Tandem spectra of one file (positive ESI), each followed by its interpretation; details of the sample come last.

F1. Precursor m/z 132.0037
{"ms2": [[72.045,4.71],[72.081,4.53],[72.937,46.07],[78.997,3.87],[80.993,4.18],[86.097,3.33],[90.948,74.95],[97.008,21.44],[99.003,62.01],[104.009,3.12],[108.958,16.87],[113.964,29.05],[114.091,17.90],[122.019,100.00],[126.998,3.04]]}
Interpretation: Likely inorganic or metal-containing ion. Eluted at 6.7 min.

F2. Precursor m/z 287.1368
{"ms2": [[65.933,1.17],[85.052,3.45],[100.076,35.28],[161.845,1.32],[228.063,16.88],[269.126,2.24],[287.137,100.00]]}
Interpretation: Ion C14H20N2NaO3+, likely [M+Na]+ of C14H20N2O3; structure open. Eluted at 6.6 min.
Peaks:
  100.076 C5H10NO+ (C9H10NNaO2 lost)
  228.063 C11H11NNaO3+ (C3H9N lost)
  269.126 C14H18N2NaO2+ (H2O lost)
  287.137 precursor

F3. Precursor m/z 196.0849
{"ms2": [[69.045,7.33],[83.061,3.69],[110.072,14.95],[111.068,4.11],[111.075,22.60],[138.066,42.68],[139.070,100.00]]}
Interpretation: Small ions: 138.066 C6H8N3O+, 110.072 C5H8N3+, 69.045 C3H5N2+. Eluted at 6.9 min.

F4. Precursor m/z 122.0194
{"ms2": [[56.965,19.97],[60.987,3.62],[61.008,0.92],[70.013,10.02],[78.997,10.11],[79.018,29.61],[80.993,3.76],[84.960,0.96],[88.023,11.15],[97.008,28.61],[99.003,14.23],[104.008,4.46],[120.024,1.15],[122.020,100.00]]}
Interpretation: Mass differences fit H2O to 104.008. Eluted at 6.7 min.

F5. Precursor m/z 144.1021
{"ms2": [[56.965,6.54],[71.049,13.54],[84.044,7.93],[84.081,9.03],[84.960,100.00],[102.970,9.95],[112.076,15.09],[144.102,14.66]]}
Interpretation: Ion formula probably C7H14NO2+. Much of the strong signal is not assigned to this ion. Eluted at 6.7 min.

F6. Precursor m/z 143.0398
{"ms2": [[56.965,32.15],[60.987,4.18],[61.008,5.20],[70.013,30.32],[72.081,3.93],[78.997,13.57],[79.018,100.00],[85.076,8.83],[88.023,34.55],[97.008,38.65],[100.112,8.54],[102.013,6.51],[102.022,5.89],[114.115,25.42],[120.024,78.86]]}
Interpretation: No confident match or formula. Eluted at 6.6 min.

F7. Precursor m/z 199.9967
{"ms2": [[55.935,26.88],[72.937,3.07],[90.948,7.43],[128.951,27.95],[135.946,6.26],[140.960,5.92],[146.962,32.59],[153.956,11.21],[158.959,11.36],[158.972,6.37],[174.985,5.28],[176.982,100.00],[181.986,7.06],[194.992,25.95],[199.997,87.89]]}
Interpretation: Likely inorganic or metal-containing ion. Eluted at 6.9 min.

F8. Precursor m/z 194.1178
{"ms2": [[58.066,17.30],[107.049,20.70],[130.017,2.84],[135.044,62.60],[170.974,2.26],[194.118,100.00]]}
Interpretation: Tentatively (4-carboxyphenyl)methyl-trimethylazanium, C[N+](C)(C)Cc1ccc(C(=O)O)cc1 or a related isomer (C11H16NO2, [M]+). Eluted at 6.8 min.
Peaks:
  58.066 C3H8N+ (C8H8O2 lost)
  107.049 C7H7O+ (C4H9NO lost)
  135.044 C8H7O2+ (C3H9N lost)
  194.118 precursor
Ranked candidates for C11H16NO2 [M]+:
  (4-carboxyphenyl)methyl-trimethylazanium, C[N+](C)(C)Cc1ccc(C(=O)O)cc1: 0.42
  (3-carboxyphenyl)methyl-trimethylazanium, C[N+](C)(C)Cc1cccc(C(=O)O)c1: 0.06
  something else: 0.52

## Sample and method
The study covers: Eurotium cristatum, Cladosporium tenuissimum, Penicillium sp., Penicillium oxalicum
Medium: tea-based medium
Treatment: EGCG bioconversion by fungus
Method: Q Exactive
Dataset: 15 fungal isolates bioconversion EGCG
Tags: flavan-3-ol B-ring fission analogues, Fuzhuan brick tea, dark teas, solid-state fermentation system, fungi, inclusion complexation
